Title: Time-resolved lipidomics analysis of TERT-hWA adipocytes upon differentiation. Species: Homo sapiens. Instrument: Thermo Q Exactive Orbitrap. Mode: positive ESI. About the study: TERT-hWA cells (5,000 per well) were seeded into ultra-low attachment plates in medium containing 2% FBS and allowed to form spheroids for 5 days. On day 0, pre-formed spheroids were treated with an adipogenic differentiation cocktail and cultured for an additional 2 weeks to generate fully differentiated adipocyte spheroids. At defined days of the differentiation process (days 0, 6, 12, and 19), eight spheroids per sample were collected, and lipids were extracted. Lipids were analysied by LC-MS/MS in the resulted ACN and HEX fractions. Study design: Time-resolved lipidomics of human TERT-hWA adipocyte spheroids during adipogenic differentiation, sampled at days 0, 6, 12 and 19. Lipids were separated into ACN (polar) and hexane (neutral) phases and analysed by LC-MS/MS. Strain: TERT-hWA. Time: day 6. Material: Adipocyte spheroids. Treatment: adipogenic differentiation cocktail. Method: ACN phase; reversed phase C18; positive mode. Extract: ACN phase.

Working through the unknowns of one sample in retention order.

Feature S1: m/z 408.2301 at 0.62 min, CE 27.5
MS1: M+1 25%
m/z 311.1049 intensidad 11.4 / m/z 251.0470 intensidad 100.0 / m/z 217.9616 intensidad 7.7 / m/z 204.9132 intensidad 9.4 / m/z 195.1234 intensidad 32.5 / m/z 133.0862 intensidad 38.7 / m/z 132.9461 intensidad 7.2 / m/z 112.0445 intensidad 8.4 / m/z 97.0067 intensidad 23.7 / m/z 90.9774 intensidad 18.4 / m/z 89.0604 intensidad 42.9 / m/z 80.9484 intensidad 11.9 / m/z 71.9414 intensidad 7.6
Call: Small ions: 133.0862 C6H13O3+, 89.0604 C4H9O2+. No formula scored well. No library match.

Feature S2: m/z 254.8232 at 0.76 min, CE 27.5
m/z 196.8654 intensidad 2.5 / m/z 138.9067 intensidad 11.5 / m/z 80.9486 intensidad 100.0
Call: Reads as inorganic or metal-containing ion. (p = 0.80)

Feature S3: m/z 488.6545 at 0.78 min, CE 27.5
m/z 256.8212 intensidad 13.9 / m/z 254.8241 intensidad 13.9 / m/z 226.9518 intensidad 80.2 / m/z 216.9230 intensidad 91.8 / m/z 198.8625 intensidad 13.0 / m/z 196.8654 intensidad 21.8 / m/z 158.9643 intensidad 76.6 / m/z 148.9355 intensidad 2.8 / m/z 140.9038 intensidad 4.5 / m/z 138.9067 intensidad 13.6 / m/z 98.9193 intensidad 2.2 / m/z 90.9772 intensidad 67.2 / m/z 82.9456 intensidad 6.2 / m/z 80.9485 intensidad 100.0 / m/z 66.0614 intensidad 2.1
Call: Reads as inorganic or metal-containing ion. (p = 0.80) The spectrum may be mixed.

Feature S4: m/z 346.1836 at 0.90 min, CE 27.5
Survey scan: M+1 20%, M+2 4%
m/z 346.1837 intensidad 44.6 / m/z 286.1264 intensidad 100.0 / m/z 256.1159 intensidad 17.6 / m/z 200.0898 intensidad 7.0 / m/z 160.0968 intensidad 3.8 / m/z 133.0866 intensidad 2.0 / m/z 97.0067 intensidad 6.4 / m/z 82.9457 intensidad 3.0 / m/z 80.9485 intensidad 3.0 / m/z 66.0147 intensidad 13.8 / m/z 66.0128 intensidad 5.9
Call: Ion formula probably C14H29NNaO7+. This ion alone may not settle the call. (p = 0.73).
Fragment ions: 346.1837: C14H29NNaO7+ precursor; 286.1264: C11H21NNaO6+; 256.1159: C10H19NNaO5+; 200.0898: C7H15NNaO4+

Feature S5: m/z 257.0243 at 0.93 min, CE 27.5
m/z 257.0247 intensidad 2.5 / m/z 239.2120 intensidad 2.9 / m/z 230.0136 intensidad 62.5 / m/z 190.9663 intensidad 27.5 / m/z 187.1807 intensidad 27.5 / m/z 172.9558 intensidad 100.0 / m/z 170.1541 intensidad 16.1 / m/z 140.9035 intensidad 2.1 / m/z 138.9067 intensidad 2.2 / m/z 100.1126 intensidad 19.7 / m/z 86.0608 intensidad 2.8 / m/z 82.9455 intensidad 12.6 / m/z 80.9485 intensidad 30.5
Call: Neutral losses: HCN to 230.0136. No formula scored well. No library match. The spectrum may be mixed.

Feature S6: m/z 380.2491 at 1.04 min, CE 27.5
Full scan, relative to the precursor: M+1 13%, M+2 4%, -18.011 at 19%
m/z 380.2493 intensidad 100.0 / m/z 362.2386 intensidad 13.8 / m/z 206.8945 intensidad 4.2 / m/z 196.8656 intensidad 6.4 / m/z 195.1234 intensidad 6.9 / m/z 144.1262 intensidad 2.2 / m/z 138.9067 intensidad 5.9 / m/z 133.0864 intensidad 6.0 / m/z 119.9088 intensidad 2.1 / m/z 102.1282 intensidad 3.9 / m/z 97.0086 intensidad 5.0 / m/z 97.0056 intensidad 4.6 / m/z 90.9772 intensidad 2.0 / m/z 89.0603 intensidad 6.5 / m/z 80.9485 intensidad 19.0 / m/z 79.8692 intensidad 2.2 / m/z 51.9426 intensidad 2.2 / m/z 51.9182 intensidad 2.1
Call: Composition C20H36NaO5+; not identified further. What was isolated is the M+1 isotope of that ion.

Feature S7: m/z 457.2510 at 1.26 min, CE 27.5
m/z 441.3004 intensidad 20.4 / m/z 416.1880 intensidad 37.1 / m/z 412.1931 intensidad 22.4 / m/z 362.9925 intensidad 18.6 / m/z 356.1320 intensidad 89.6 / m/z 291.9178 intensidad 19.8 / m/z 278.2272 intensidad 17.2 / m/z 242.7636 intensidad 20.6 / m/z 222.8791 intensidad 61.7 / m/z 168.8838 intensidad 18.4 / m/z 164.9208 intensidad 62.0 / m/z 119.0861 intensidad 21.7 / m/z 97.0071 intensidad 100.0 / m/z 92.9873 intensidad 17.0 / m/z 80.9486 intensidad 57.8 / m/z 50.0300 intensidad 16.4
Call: Neutral losses: C2H7N to 412.1931. Small ions: 119.0861 C9H11+. No formula scored well. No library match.

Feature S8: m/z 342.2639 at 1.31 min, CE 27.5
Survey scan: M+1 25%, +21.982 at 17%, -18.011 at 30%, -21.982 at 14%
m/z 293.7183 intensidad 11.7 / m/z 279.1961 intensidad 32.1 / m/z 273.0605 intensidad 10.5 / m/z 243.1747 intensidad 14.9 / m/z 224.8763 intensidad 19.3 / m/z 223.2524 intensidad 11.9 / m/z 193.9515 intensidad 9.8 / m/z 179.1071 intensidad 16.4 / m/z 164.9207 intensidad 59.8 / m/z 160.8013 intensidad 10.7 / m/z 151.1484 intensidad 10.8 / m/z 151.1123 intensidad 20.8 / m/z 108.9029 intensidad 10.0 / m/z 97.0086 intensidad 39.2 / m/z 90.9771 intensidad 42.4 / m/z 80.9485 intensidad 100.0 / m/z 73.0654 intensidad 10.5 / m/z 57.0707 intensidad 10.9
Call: Ion formula probably C19H36NO4+. This ion alone may not settle the call. Much of the strong signal is not assigned to this ion.

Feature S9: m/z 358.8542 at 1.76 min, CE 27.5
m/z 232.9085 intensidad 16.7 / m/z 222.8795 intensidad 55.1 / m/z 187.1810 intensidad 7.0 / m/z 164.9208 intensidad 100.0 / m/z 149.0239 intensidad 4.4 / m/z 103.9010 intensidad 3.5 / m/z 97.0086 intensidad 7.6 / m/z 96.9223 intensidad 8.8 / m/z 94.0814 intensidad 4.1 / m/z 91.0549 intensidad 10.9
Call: Reads as inorganic or metal-containing ion. (p = 0.80) The spectrum may be mixed.

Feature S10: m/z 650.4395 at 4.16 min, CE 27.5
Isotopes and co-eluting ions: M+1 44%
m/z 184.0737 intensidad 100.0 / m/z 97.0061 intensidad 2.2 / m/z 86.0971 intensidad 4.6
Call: A weak lead: PC 25:1;O, C33H65NO9P, [M]+. (p = 0.68).
Fragment ions: 184.0737: C5H15NO4P+; 86.0971: C5H12N+

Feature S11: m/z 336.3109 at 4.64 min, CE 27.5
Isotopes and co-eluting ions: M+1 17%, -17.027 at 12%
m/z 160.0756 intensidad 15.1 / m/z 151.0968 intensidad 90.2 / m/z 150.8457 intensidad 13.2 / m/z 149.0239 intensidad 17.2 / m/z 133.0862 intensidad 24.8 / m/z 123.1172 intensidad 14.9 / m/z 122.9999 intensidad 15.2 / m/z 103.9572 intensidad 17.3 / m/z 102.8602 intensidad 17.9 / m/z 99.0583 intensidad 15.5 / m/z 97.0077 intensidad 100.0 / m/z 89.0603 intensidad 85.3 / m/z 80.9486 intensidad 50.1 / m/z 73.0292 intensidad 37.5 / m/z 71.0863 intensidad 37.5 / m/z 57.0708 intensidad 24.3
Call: Composition C18H42NO4+; not identified further. Class: Organooxygen compounds. (p = 0.94).
Fragment ions: 151.0968: C6H15O4+; 123.1172: C9H15+; 73.0292: C3H5O2+; 71.0863: C5H11+; 57.0708: C4H9+

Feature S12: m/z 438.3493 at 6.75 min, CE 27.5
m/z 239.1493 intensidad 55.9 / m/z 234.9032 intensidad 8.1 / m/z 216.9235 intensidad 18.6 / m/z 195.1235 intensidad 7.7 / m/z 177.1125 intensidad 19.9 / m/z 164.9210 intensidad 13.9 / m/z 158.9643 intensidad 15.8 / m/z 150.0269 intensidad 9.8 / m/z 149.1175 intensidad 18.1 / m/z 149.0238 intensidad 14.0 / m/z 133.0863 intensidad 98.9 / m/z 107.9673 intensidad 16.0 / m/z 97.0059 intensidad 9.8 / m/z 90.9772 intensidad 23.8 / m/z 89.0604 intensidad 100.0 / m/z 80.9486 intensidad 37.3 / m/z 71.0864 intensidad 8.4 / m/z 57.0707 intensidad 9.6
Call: Tentatively Diisononyl phthalate, CC(C)CCCCCCOC(=O)c1ccccc1C(=O)OCCCCCCC(C)C or a related isomer (C26H42O4, [M+NH4]+). Class: Benzene and substituted derivatives. What was isolated is the M+2 isotope of that ion. (p = 0.55) The spectrum may be mixed.

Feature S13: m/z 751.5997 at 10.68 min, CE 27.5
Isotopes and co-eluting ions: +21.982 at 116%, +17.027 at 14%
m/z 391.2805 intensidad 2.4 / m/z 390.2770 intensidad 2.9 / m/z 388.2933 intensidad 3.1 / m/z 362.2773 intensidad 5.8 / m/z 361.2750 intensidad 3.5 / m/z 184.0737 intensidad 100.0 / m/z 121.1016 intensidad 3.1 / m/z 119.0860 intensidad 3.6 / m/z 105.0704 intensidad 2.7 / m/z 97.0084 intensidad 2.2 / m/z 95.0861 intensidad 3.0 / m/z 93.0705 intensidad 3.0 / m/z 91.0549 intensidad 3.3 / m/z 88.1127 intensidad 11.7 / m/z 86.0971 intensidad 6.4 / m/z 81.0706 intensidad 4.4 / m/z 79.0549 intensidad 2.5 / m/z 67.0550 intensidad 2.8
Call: Small ions: 88.1127 C5H14N+, 86.0971 C5H12N+. No formula scored well. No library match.

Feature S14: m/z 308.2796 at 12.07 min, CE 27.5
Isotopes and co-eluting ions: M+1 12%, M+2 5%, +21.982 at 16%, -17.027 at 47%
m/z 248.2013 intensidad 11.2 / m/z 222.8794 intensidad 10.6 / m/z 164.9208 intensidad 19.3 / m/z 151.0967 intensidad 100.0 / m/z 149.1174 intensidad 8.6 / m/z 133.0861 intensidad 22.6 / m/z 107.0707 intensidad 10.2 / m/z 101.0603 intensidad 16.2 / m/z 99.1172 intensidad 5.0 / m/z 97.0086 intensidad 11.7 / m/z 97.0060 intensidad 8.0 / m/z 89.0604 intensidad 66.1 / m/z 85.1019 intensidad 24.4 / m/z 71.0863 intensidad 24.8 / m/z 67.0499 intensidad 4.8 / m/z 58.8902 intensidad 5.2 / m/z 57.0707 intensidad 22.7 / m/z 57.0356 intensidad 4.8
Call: Tentatively 2-[2-(2-decoxyethoxy)ethoxy]ethanol, CCCCCCCCCCOCCOCCOCCO or a related isomer (C16H34O4, [M+NH4]+). Class: Organooxygen compounds. (p = 0.51).
Fragment ions: 151.0967: C6H15O4+; 149.1174: C7H17O3+; 107.0707: C4H11O3+; 101.0603: C5H9O2+; 99.1172: C7H15+; 85.1019: C6H13+; 71.0863: C5H11+; 57.0707: C4H9+
Chance of each structure for C16H34O4 [M+NH4]+: 0.39 2-[2-(2-decoxyethoxy)ethoxy]ethanol, CCCCCCCCCCOCCOCCOCCO; 0.18 2-[2-(2-decan-2-yloxyethoxy)ethoxy]ethanol, CCCCCCCCC(C)OCCOCCOCCO; 0.43 other

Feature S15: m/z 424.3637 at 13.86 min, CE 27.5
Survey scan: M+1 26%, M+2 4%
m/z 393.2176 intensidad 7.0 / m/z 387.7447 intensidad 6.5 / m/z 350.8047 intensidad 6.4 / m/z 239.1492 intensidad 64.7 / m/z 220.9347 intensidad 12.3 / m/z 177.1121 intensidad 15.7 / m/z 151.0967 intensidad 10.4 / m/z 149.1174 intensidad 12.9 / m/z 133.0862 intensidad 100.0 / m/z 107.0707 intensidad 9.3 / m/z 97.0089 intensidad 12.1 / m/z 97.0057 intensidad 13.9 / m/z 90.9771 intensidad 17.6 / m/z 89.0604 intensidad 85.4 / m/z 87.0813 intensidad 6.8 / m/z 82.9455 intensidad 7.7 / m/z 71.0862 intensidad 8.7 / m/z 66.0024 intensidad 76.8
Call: [M+NH4]+ of C22H46O6; probably Laureth-5, CCCCCCCCCCCCOCCOCCOCCOCCOCCO or a near isomer. Class: Organooxygen compounds. (p = 0.73).
Fragment ions: 239.1492: C10H23O6+; 151.0967: C6H15O4+; 149.1174: C7H17O3+; 107.0707: C4H11O3+; 87.0813: C5H11O+; 71.0862: C5H11+
Chance of each structure for C22H46O6 [M+NH4]+: 0.46 Laureth-5, CCCCCCCCCCCCOCCOCCOCCOCCOCCO; 0.17 CCCCCCCCCCC(C)OCCOCCOCCOCCOCCO; 0.09 CCCCCCCCCC(CC)OCCOCCOCCOCCOCCO; 0.04 CCCCCCCC(CCCC)OCCOCCOCCOCCOCCO; 0.24 other

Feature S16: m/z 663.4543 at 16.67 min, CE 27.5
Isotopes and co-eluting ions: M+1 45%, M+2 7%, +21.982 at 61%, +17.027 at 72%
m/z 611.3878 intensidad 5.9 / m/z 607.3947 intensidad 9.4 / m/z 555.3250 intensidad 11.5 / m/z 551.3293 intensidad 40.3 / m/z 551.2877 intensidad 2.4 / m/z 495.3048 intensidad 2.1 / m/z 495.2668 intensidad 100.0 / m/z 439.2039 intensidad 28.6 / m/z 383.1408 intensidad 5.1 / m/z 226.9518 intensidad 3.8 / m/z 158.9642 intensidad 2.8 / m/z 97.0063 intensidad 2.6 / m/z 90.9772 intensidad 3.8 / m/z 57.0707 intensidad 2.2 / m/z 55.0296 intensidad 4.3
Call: [M+H]+ of C42H63O4P, probably Tris(2,4-di-tert-butylphenyl)phosphate, CC(C)(C)c1ccc(OP(=O)(Oc2ccc(C(C)(C)C)cc2C(C)(C)C)Oc2ccc(C(C)(C)C)cc2C(C)(C)C)c(C(C)(C)C)c1. Class: Organic phosphoric acids and derivatives. (p = 0.77).
Fragment ions: 551.3293: C34H48O4P+; 495.2668: C30H40O4P+; 439.2039: C26H32O4P+; 383.1408: C22H24O4P+
Chance of each structure for C42H63O4P [M+H]+: 0.77 Tris(2,4-di-tert-butylphenyl)phosphate, CC(C)(C)c1ccc(OP(=O)(Oc2ccc(C(C)(C)C)cc2C(C)(C)C)Oc2ccc(C(C)(C)C)cc2C(C)(C)C)c(C(C)(C)C)c1; 0.04 tris(3,5-ditert-butylphenyl) phosphate, CC(C)(C)c1cc(OP(=O)(Oc2cc(C(C)(C)C)cc(C(C)(C)C)c2)Oc2cc(C(C)(C)C)cc(C(C)(C)C)c2)cc(C(C)(C)C)c1; 0.19 other

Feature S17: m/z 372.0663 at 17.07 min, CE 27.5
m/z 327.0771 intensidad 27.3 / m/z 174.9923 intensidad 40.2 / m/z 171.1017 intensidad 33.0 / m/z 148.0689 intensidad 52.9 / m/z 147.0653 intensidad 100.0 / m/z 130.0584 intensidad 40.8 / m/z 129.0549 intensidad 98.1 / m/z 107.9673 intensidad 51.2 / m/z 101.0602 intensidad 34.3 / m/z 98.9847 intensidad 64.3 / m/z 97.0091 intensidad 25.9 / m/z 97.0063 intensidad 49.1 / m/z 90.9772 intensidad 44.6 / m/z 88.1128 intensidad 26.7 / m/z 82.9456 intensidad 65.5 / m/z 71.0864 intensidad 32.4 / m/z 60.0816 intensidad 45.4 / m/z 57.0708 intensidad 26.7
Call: Small ions: 171.1017 C9H15O3+, 147.0653 C6H11O4+, 129.0549 C6H9O3+, 101.0602 C5H9O2+. No formula scored well. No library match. The spectrum may be mixed.

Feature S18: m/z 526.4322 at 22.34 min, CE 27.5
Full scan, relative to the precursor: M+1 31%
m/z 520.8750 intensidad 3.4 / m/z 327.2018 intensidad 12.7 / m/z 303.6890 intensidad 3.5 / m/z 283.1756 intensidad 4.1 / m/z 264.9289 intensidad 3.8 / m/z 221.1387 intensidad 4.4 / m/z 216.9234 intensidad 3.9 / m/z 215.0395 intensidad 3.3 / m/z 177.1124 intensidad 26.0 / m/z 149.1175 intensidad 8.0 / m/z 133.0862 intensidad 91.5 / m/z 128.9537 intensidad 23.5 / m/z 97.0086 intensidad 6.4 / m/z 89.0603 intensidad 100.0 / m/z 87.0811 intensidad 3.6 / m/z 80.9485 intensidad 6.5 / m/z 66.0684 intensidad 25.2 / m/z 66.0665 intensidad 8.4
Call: C27H60NO8+; most likely C27H56O8 as [M+NH4]+. No structure assigned. Class: Organooxygen compounds. (p = 0.90).
Fragment ions: 327.2018: C14H31O8+; 283.1756: C12H27O7+; 149.1175: C7H17O3+
Chance of each structure for C27H56O8 [M+NH4]+: 0.27 CCCCCCCCCCCCCOCCOCCOCCOCCOCCOCCOCCO; 0.07 CC(C)CCCCCCCCCCOCCOCCOCCOCCOCCOCCOCCO; 0.04 CCCCCCCCCCCC(C)OCCOCCOCCOCCOCCOCCOCCO (in silico); 0.62 other
